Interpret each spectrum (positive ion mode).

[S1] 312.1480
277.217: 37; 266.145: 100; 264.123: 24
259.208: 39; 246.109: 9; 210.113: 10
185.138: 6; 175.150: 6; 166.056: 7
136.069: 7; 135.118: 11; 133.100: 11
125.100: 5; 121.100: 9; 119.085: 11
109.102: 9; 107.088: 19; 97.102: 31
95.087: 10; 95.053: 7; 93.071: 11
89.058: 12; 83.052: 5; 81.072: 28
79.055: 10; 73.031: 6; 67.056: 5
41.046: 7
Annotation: Mass differences fit CH2O2 to 266.145. By mass alone: 135.118 C10H15+, 109.102 C8H13+, 97.102 C7H13+, 95.087 C7H11+, 93.071 C7H9+, 79.055 C6H7+, 67.056 C5H7+. Elutes at 5.1 min.

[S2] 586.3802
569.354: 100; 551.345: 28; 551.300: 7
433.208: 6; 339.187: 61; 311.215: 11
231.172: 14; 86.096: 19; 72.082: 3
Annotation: Tentative formulas, best first: C33H52N3O6+ (score 0.18, explains 88%). Mass differences fit NH3 to 569.354, H2O + NH3 to 551.345. By mass alone: 86.096 C5H12N+. Often a marker: 86.096 (leucine or isoleucine immonium); isomers are possible. Elutes at 5.1 min.

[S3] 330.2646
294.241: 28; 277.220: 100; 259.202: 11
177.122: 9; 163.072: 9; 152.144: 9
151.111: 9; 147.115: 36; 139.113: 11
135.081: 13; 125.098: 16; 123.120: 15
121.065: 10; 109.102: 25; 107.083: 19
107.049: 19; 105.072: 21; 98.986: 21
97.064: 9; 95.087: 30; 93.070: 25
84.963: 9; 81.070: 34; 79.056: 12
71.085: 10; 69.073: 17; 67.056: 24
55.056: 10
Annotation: Best ion formula, uncertain: C18H36NO4+. Elutes at 5.2 min.

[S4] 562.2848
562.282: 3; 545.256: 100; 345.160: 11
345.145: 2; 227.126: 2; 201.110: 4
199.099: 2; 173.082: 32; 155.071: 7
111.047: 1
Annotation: Best ion formula, uncertain: C26H44NO12+. (p = 0.69). Elutes at 5.2 min.
Fragment ions: 562.282: precursor | 545.256: C26H41O12+ (loss of NH3) | 173.082: C8H13O4+ | 155.071: C8H11O3+

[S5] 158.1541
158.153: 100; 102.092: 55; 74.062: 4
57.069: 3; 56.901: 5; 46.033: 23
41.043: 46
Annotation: Best ion formula, uncertain: C9H20NO+. The call may need more than this one scan. Elutes at 5.2 min.

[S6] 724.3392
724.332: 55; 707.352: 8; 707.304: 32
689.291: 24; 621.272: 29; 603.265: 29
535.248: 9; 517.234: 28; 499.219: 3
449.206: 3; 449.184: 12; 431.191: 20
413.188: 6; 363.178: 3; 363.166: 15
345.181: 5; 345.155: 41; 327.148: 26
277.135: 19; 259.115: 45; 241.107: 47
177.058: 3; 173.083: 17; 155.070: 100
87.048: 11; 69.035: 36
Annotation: Best ion formula, uncertain: C32H54NO17+. This scan alone may not settle the call. (p = 0.74). Elutes at 5.2 min.
Fragment ions: 724.332: precursor | 621.272: C28H45O15+ | 603.265: C28H43O14+ | 449.184: C16H33O14+ | 431.191: C20H31O10+ | 363.166: C16H27O9+ | 345.155: C16H25O8+ | 259.115: C12H19O6+ | 241.107: C12H17O5+ | 173.083: C8H13O4+ | 155.070: C8H11O3+ | 69.035: C4H5O+

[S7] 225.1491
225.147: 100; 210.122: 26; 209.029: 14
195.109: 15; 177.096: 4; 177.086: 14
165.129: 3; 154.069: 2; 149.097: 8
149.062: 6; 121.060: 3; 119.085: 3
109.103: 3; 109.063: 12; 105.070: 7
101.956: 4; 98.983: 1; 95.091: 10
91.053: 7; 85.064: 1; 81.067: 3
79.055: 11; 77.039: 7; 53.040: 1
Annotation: The ion is C13H21O3+. This scan alone may not settle the call. Elutes at 5.2 min.

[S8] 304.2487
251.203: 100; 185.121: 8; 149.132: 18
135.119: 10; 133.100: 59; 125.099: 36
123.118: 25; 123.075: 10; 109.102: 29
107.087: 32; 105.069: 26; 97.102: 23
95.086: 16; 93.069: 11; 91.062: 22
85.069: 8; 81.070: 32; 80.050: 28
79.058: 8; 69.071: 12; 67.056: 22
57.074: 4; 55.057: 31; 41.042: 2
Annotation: Best ion formula, uncertain: C16H34NO4+. This ion alone may not settle the call. (p = 0.77). Elutes at 5.2 min.
Fragment ions: 251.203: C16H27O2+ (loss of 2 H2O + NH3) | 149.132: C11H17+ | 133.100: C10H13+ | 123.118: C9H15+ | 109.102: C8H13+ | 107.087: C8H11+ | 105.069: C8H9+ | 97.102: C7H13+ | 95.086: C7H11+ | 93.069: C7H9+ | 81.070: C6H9+ | 80.050: C5H6N+ | 69.071: C5H9+

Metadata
Source given for the study: unidentified soil organisms
Mass spectrometer: TripleTOF 5600
Study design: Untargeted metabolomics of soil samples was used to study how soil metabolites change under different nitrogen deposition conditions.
Material: soil
Method: positive mode, TripleTOF 5600
Dataset: Nitrogen deposition soil samples
Accession: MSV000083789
